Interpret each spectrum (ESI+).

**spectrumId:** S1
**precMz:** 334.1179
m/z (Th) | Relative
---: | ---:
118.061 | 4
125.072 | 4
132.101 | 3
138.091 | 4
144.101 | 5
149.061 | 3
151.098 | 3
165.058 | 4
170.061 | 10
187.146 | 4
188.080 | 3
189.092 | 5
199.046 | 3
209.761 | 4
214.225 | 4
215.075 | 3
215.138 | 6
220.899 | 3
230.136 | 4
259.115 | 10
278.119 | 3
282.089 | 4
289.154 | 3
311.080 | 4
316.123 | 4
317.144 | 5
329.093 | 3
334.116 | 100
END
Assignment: Ion formula C14H18FN3NaO4+; adduct and structure open. Another ion of the same compound would help confirm this. tR 2.6 min.

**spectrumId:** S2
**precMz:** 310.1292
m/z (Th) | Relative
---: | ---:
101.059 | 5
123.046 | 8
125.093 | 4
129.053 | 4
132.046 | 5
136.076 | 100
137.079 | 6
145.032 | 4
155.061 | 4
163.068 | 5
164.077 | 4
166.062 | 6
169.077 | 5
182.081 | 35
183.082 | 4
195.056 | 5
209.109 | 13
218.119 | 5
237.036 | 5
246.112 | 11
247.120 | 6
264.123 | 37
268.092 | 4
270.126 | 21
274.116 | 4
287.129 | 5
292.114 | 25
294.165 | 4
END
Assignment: Ion C15H20NO6+, likely [M+H]+ of C15H19NO6; structure open. tR 2.6 min.
Candidates for C15H19NO6 [M+H]+, with the chance of each: O=C(O)CCCCC(=O)NC(Cc1ccc(O)cc1)C(=O)O (in silico) (0.04) | CC(CCC(=O)O)C(=O)NC(Cc1ccc(O)cc1)C(=O)O (0.04) | COC(=O)CC(C)C(=O)NC(Cc1ccc(O)cc1)C(=O)O (0.03) | something else (0.89)
Peaks: 264.123: C14H18NO4+ loss of CH2O2 | 246.112: C14H16NO3+ loss of CH2O2 + H2O | 182.081: C9H12NO3+ | 136.076: C8H10NO+ | 101.059: C5H9O2+

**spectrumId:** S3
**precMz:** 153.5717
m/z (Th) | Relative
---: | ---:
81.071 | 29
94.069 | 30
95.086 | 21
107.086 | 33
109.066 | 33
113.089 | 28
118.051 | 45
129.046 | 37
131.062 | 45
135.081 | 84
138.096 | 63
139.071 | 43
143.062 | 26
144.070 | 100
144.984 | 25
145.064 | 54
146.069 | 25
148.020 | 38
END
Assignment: Not annotated. tR 2.7 min.

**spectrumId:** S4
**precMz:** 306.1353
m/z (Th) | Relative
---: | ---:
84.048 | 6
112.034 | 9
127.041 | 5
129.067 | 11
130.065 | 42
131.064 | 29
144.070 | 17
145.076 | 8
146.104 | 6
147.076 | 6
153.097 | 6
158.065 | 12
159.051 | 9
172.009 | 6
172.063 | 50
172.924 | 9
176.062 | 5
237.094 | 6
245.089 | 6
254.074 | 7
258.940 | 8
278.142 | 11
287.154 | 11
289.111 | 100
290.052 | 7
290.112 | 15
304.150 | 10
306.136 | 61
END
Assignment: Best ion formula, uncertain: C17H16N5O+. tR 2.7 min.

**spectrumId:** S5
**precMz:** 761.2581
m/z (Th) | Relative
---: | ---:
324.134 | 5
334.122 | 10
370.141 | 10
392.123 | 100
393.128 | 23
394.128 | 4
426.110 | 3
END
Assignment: Tentatively CC(=O)NCC1CN(c2ccc(N(CCO)CC(=O)O)c(F)c2)C(=O)O1 (C16H20FN3O6, [2M+Na]+). Another ion of the same compound would help confirm this. tR 2.7 min.

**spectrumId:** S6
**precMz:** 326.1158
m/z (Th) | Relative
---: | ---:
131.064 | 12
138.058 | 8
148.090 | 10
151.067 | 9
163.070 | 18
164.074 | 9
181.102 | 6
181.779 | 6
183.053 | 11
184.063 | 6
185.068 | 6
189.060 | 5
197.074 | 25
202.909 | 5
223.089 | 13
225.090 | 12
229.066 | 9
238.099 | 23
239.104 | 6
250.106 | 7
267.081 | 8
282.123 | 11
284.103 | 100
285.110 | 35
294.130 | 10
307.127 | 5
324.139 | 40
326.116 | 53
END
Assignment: Tentatively CC(=O)NCC1CN(c2ccc(NCC(=O)O)c(F)c2)C(=O)O1 (C14H16FN3O5, [M+H]+). tR 2.7 min.
Candidates for C14H16FN3O5 [M+H]+, with the chance of each: CC(=O)NCC1CN(c2ccc(NCC(=O)O)c(F)c2)C(=O)O1 (0.67) | something else (0.33)
Peaks: 326.116: C14H17FN3O5+ (precursor) | 284.103: C12H15FN3O4+ loss of C2H2O | 282.123: C13H17FN3O3+ loss of CO2 | 250.106: C13H16NO4+ loss of CHFN2O | 238.099: C11H13FN3O2+ loss of C3H4O3 | 181.102: C11H14FO+

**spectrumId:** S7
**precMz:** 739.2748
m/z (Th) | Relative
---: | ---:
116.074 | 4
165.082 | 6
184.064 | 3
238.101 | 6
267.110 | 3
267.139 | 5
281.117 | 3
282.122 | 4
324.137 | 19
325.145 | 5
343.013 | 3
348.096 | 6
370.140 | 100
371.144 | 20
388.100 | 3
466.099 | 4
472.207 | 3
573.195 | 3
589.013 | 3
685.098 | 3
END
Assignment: Best ion formula, uncertain: C32H41F2N6O12+. Another ion of the same compound would help confirm this. tR 2.7 min.
Peaks: 238.101: C16H13FN+ | 165.082: C9H10FN2+

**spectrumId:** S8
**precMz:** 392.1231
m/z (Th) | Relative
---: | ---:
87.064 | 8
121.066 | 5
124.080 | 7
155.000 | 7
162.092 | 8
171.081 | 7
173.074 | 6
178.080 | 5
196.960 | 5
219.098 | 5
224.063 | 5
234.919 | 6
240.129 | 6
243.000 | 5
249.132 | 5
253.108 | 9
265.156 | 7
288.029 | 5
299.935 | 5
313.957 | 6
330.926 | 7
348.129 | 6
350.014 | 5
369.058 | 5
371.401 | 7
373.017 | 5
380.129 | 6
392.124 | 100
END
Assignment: Ion formula C16H20FN3NaO6+; adduct and structure open. Another ion of the same compound would help confirm this. tR 2.9 min.

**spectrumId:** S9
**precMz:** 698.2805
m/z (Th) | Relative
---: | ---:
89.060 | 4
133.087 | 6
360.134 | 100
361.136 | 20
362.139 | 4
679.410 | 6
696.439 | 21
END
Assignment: Ranked ion formulas (unconfirmed): C36H44NO13+, score 0.15. Small ions: 133.087 C6H13O3+. tR 3.3 min.

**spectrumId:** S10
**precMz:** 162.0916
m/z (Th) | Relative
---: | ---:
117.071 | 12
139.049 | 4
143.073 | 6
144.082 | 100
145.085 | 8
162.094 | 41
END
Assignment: Best ion formula, uncertain: C10H12NO+. This scan alone may not settle the call. tR 3.3 min.

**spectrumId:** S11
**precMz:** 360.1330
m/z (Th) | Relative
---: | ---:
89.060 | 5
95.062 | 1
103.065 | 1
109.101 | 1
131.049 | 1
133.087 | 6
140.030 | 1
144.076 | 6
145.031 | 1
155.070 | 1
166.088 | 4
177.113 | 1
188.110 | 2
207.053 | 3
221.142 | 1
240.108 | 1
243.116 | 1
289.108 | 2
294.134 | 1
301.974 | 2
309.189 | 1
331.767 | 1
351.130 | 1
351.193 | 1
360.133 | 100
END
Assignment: Ion C16H20FN3NaO4+, likely [M+Na]+ of C16H20FN3O4; structure open. Another ion of the same compound would help confirm this. tR 3.3 min.
Peaks: 360.133: C16H20FN3NaO4+ (precursor) | 289.108: C14H17FNNaO3+• | 155.070: C8H11O3+ | 145.031: C9H4FN+• | 144.076: C5H10N3O2+ | 131.049: C9H7O+ | 109.101: C8H13+ | 103.065: C4H8FN2+

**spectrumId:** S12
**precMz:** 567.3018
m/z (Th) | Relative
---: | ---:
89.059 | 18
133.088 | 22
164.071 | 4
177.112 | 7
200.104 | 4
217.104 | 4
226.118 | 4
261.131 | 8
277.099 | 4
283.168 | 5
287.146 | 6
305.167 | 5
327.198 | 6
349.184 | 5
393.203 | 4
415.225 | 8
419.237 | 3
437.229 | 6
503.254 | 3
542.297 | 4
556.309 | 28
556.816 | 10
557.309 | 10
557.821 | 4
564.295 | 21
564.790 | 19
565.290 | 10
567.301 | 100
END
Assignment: Best ion formula, uncertain: C30H47O8S+. This scan alone may not settle the call. tR 3.4 min.

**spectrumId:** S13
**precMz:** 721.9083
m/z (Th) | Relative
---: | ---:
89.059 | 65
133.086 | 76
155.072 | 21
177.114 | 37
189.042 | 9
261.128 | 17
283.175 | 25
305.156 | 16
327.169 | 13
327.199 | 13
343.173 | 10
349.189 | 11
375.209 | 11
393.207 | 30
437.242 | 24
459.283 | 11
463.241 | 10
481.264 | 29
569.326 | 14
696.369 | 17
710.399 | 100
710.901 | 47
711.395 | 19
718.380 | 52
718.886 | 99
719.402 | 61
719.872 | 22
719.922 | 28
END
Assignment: Small ions: 133.086 C6H13O3+, 89.059 C4H9O2+. tR 3.7 min.

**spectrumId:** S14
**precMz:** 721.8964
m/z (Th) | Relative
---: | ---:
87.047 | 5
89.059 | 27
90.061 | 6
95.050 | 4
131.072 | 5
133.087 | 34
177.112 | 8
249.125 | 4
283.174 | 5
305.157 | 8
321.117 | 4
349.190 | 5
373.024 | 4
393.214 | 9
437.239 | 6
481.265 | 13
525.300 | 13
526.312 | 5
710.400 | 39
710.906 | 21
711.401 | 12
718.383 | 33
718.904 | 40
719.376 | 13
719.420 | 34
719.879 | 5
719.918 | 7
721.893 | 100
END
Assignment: Small ions: 95.050 C6H7O+, 89.059 C4H9O2+. tR 3.7 min.

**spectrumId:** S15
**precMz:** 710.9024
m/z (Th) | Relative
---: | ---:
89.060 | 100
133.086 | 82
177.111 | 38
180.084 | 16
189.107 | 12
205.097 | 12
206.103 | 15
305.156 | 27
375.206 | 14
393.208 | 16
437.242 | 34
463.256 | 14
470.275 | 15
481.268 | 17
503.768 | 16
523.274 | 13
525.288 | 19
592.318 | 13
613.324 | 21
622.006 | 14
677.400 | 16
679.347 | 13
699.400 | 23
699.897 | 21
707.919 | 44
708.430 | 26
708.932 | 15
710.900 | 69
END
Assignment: Small ions: 133.086 C6H13O3+, 89.060 C4H9O2+. tR 3.7 min.

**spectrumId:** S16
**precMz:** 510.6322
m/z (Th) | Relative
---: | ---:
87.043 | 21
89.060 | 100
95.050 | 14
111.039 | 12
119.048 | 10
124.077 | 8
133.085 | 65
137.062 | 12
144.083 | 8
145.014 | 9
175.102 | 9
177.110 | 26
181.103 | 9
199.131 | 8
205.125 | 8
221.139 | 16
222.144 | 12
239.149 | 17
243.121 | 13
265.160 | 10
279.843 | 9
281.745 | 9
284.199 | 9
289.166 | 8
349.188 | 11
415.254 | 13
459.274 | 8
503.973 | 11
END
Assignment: Small ions: 89.060 C4H9O2+, 87.043 C4H7O2+. tR 3.7 min.

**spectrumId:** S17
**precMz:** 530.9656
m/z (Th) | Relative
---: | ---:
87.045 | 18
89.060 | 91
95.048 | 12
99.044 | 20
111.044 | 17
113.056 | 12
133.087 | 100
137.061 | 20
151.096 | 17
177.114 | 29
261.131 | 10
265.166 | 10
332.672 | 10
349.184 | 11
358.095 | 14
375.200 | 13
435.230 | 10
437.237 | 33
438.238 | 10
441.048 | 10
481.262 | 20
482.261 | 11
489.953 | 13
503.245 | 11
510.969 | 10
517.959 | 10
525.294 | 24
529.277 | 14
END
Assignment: Small ions: 99.044 C5H7O2+, 89.060 C4H9O2+. tR 3.8 min.

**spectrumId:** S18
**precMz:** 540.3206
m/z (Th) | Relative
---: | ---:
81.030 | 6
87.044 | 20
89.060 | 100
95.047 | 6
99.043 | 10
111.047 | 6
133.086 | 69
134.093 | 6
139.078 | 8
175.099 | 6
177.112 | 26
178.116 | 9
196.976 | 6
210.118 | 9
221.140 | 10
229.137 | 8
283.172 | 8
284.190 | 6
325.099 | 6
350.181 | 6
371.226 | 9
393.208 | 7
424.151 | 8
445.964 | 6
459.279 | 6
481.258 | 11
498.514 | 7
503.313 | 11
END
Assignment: Small ions: 133.086 C6H13O3+, 89.060 C4H9O2+, 87.044 C4H7O2+. tR 3.8 min.

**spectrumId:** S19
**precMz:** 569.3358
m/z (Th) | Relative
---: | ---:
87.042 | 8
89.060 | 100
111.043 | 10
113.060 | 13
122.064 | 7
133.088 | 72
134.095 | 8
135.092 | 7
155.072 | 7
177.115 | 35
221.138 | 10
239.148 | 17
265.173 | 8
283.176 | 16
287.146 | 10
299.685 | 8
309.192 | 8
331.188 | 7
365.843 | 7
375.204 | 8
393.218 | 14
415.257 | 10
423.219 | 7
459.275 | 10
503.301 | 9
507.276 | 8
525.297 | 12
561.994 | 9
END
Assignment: Small ions: 113.060 C6H9O2+, 89.060 C4H9O2+. tR 3.8 min.

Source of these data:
Sample origin: Homo sapiens
MS platform: maXis impact HD
Material: stool (fecal swab)
Method: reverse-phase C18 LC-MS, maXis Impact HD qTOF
Extract: 90% ethanol-water
Study: American Gut Phase 1 - Metabolomics
Accession: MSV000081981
